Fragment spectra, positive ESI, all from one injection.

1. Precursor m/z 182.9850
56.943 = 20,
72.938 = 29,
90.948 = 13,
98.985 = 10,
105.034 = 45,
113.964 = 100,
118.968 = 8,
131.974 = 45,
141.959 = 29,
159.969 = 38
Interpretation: Reads as inorganic or metal-containing ion. RT 4.8 min.

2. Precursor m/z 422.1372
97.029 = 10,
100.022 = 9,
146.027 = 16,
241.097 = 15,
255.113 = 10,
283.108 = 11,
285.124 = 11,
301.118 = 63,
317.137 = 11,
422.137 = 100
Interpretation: Ion formula probably C19H24N3O6S+. RT 4.8 min.

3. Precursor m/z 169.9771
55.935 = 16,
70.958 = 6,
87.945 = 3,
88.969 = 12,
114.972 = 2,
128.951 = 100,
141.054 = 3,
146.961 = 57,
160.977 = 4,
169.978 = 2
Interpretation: Reads as inorganic or metal-containing ion. RT 4.5 min.

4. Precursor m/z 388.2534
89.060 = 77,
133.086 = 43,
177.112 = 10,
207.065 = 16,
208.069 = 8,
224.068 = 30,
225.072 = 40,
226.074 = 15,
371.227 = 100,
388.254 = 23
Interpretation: [M+NH4]+ of C16H34O9, probably Octaethylene glycol, OCCOCCOCCOCCOCCOCCOCCOCCO. Class: Organooxygen compounds. RT 5.0 min.
Possible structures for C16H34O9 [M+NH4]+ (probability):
  Octaethylene glycol, OCCOCCOCCOCCOCCOCCOCCOCCO, p=0.87
  not listed, p=0.13

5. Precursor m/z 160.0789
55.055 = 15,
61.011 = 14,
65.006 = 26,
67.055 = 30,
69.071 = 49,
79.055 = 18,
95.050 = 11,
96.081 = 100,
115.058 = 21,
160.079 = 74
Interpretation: Tentatively 6-methylsulfinylhexanenitrile, C[S+]([O-])CCCCCC#N (C7H13NOS, [M+H]+). RT 4.4 min.
Possible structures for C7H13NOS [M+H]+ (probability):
  6-methylsulfinylhexanenitrile, C[S+]([O-])CCCCCC#N, p=0.66
  not listed, p=0.34

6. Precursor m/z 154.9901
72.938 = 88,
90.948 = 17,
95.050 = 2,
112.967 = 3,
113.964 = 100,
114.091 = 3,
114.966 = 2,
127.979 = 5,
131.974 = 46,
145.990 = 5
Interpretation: Reads as inorganic or metal-containing ion. RT 4.8 min.

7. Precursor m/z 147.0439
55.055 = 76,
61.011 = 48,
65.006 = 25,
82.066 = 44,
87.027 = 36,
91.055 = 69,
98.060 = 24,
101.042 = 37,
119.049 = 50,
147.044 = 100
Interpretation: The ion is C9H7O2+. RT 5.0 min.

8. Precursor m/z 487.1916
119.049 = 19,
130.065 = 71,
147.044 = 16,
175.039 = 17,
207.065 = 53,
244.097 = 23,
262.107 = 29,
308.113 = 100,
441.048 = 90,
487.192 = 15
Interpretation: Likely formula C21H27NO11 ([M+NH4]+, ion C21H31N2O11+). This scan alone may not settle the call. RT 5.0 min.

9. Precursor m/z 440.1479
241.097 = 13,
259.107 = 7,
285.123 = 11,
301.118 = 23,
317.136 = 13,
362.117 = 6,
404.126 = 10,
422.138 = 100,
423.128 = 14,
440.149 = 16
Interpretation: Likely formula C19H25N3O7S ([M+H]+, ion C19H26N3O7S+). RT 4.8 min.

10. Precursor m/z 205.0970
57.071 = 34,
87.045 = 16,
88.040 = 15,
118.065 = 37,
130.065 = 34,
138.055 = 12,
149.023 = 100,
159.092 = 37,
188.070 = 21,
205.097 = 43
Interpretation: Likely formula C11H12N2O2 ([M+H]+, ion C11H13N2O2+). RT 4.6 min.
Possible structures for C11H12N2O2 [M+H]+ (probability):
  Tryptophan, NC(Cc1c[nH]c2ccccc12)C(=O)O, p=0.08
  2-amino-3-indol-1-ylpropanoic acid, NC(Cn1ccc2ccccc21)C(=O)O, p=0.07
  O=C(O)C1CC2c3ccccc3NC2N1, p=0.06
  not listed, p=0.79

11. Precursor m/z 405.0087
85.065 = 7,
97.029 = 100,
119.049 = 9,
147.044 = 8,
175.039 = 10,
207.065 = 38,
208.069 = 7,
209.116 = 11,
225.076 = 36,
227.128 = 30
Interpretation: Tentatively Uridine 5'-diphosphate, O=c1ccn(C2OC(COP(=O)(O)OP(=O)(O)O)C(O)C2O)c(=O)[nH]1 (C9H14N2O12P2, [M+H]+). RT 4.9 min.
Possible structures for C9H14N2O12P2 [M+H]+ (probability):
  Uridine 5'-diphosphate, O=c1ccn(C2OC(COP(=O)(O)OP(=O)(O)O)C(O)C2O)c(=O)[nH]1, p=0.59
  O=c1cc(P(=O)(O)O)n(C2OC(COP(=O)(O)O)C(O)C2O)c(=O)[nH]1, p=0.05
  not listed, p=0.36

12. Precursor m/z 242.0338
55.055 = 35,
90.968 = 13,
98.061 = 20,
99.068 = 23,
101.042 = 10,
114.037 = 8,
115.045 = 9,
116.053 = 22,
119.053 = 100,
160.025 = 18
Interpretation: Reads as inorganic or metal-containing ion. This scan alone may not settle the call. RT 4.6 min.

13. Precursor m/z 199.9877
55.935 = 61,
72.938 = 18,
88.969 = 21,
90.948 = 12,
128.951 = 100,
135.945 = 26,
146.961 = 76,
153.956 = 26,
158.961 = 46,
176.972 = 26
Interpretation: Reads as inorganic or metal-containing ion. RT 4.8 min.

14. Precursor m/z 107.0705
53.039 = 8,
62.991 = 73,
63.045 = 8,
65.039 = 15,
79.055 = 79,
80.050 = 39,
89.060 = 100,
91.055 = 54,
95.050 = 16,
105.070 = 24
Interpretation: [M+H]+ of C4H10O3, probably Diethylene glycol, OCCOCCO. RT 4.3 min.

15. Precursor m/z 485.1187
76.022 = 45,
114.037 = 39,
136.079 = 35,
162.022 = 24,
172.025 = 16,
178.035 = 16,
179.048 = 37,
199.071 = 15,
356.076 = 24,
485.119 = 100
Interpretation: Tentatively Sulforaphane-glutathione, C[S+]([O-])CCCCN=C(S)SCC(NC(=O)CCC(N)C(=O)O)C(=O)NCC(=O)O or a related isomer (C16H28N4O7S3, [M+H]+). Class: Carboxylic acids and derivatives. RT 4.5 min.
Possible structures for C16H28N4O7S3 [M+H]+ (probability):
  Sulforaphane-glutathione, C[S+]([O-])CCCCN=C(S)SCC(NC(=O)CCC(N)C(=O)O)C(=O)NCC(=O)O, p=0.67
  not listed, p=0.33

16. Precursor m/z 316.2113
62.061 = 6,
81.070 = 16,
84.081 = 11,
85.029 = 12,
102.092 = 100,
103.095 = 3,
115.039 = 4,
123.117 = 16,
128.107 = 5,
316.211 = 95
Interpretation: Likely formula C16H29NO5 ([M+H]+, ion C16H30NO5+). RT 4.5 min.
Possible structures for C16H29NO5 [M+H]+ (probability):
  CC1(C)CC(OC(=O)CCCC(=O)O)CC(C)(C)N1CCO (in silico), p=0.05
  COC(=O)CCC(=O)OCCN1C(C)(C)CC(O)CC1(C)C, p=0.03
  COC(=O)CCC(=O)OC1CC(C)(C)N(CCO)C(C)(C)C1 (in silico), p=0.03
  not listed, p=0.89

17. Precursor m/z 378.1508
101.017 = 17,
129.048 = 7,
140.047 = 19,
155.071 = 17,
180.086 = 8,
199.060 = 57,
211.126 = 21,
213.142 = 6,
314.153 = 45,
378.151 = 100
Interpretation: By mass alone: 155.071 C8H11O3+. RT 4.6 min.

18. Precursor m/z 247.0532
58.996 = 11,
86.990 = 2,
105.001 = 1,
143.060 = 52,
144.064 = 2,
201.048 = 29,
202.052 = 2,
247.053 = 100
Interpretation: Tentatively Dihydrocamalexic acid, O=C(O)C1CSC(c2c[nH]c3ccccc23)=N1 (C12H10N2O2S, [M+H]+). RT 5.0 min.
Possible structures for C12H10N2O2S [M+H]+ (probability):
  Dihydrocamalexic acid, O=C(O)C1CSC(c2c[nH]c3ccccc23)=N1, p=0.53
  O=C(O)C1CSC(c2cccc3[nH]ccc23)=N1, p=0.03
  not listed, p=0.44

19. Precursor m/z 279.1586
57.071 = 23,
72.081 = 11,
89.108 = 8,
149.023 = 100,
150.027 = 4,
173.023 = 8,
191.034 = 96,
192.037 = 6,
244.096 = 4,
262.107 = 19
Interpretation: Likely formula C16H22O4 ([M+H]+, ion C16H23O4+). RT 4.6 min.

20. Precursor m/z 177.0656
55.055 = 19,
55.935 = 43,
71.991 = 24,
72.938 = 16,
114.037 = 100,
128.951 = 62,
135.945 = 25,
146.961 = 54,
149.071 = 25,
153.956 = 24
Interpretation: Likely formula C9H8N2O2 ([M+H]+, ion C9H9N2O2+). Much of the strong signal is not assigned to this ion. RT 4.7 min.

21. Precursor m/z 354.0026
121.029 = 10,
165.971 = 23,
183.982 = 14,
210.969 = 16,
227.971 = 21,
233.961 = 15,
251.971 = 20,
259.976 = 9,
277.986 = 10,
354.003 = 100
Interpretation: Reads as inorganic or metal-containing ion. RT 4.7 min.

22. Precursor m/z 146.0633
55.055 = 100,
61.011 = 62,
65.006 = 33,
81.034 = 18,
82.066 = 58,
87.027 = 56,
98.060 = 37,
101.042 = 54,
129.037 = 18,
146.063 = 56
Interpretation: Tentatively 5-methylsulfinylpentyl nitrile, C[S+]([O-])CCCCC#N (C6H11NOS, [M+H]+). Class: Sulfoxides. RT 4.5 min.
Possible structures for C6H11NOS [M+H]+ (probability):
  5-methylsulfinylpentyl nitrile, C[S+]([O-])CCCCC#N, p=0.65
  not listed, p=0.35

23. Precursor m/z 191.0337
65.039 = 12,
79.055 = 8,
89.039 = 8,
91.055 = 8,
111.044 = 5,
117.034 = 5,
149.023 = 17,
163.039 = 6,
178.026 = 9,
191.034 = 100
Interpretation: Likely formula C10H6O4 ([M+H]+, ion C10H7O4+). RT 4.7 min.

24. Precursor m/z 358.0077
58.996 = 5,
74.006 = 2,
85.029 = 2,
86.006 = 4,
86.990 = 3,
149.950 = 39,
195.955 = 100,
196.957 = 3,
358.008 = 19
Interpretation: Reads as inorganic or metal-containing ion. RT 4.8 min.

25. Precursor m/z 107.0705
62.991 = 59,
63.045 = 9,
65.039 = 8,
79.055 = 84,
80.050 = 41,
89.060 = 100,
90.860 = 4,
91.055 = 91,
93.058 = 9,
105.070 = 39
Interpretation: [M+H]+ of C4H10O3, probably Diethylene glycol, OCCOCCO. Much of the strong signal is not assigned to this ion. RT 4.8 min.

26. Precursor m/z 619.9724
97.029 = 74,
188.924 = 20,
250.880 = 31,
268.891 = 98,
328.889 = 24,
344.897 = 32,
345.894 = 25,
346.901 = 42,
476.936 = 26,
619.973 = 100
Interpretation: Reads as inorganic or metal-containing ion. RT 4.4 min.

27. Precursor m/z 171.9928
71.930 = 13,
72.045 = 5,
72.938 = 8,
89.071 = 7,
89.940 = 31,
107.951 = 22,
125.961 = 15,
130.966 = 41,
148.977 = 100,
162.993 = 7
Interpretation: Reads as inorganic or metal-containing ion. RT 4.5 min.

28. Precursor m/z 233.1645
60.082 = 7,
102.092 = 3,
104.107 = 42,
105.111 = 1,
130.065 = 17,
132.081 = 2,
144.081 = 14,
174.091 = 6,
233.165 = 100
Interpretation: Ion formula probably C14H21N2O+. RT 4.6 min.

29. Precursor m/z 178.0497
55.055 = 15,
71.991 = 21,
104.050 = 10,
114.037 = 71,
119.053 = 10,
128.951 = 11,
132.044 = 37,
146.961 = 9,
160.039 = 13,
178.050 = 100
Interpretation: Likely formula C9H7NO3 ([M+H]+, ion C9H8NO3+). RT 4.5 min.

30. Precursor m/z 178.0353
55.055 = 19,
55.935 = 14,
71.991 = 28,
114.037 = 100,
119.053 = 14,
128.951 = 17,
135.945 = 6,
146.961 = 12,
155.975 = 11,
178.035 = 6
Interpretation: [M+H]+ of C6H11NOS2, probably sulforaphane, C[S+]([O-])CCCCN=C=S. RT 4.5 min.
Possible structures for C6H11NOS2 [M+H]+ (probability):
  sulforaphane, C[S+]([O-])CCCCN=C=S, p=0.75
  not listed, p=0.25

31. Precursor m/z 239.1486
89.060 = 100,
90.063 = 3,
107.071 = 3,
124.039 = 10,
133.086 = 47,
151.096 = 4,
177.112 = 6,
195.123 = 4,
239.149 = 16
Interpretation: [M+H]+ of C10H22O6, probably pentaethylene glycol, OCCOCCOCCOCCOCCO. Class: Organooxygen compounds. RT 4.5 min.
Possible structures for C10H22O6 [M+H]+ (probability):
  pentaethylene glycol, OCCOCCOCCOCCOCCO, p=0.90
  not listed, p=0.10

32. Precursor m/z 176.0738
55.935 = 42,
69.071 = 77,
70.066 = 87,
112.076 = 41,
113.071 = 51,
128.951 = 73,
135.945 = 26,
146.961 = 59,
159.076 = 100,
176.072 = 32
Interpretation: Ion formula probably C7H14NO2S+. Much of the strong signal is not assigned to this ion. RT 4.8 min.

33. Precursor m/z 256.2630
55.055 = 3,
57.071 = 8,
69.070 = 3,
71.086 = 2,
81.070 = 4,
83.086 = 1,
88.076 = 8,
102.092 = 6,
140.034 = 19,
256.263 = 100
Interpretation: Likely formula C16H33NO ([M+H]+, ion C16H34NO+). RT 4.4 min.
Possible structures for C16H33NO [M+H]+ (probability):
  Palmitamide, CCCCCCCCCCCCCCCC(N)=O, p=0.24
  not listed, p=0.76

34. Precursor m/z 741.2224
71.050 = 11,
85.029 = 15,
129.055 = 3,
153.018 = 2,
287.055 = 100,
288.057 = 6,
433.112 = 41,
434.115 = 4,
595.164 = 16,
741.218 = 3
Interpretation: Tentatively CC1OC(Oc2c(-c3ccc(O)cc3)oc3cc(OC4OC(CO)C(O)C(O)C4OC4OC(C)C(O)C(O)C4O)cc(O)c3c2=O)C(O)C(O)C1O or a related isomer (C33H40O19, [M+H]+). Class: Flavonoids. RT 4.9 min.
Possible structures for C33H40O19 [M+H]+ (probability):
  CC1OC(Oc2cc(O)c3c(=O)c(OC4OC(C)C(O)C(O)C4OC4OC(CO)C(O)C(O)C4O)c(-c4ccc(O)cc4)oc3c2)C(O)C(O)C1O, p=0.13
  CC1OC(Oc2cc(O)c3c(=O)c(OC4OC(C)C(OC5OC(CO)C(O)C(O)C5O)C(O)C4O)c(-c4ccc(O)cc4)oc3c2)C(O)C(O)C1O, p=0.13
  Kaempferol-3-Glucoside-2''-Rhamnoside-7-Rhamnoside, CC1OC(Oc2cc(O)c3c(=O)c(OC4OC(CO)C(O)C(O)C4OC4OC(C)C(O)C(O)C4O)c(-c4ccc(O)cc4)oc3c2)C(O)C(O)C1O, p=0.08
  CC1OC(Oc2c(-c3ccc(O)cc3)oc3cc(OC4OC(CO)C(O)C(O)C4OC4OC(C)C(O)C(O)C4O)cc(O)c3c2=O)C(O)C(O)C1O, p=0.08
  not listed, p=0.58

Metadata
Study design: Arabidopsis Col-0 plants were locally inoculated with avirulent or virulent Pseudomonas syringae, or MgCl2 as control, to induce systemic acquired resistance. Metabolomics of local infected leaves and uninfected distal leaves was compared.
Run type: pooled QC
Title: MetaboLights MTBLS1550 - GNPS Metabolomics analysis identifies metabolites associated with systemic acquired resistance in Arabidopsis
Accession: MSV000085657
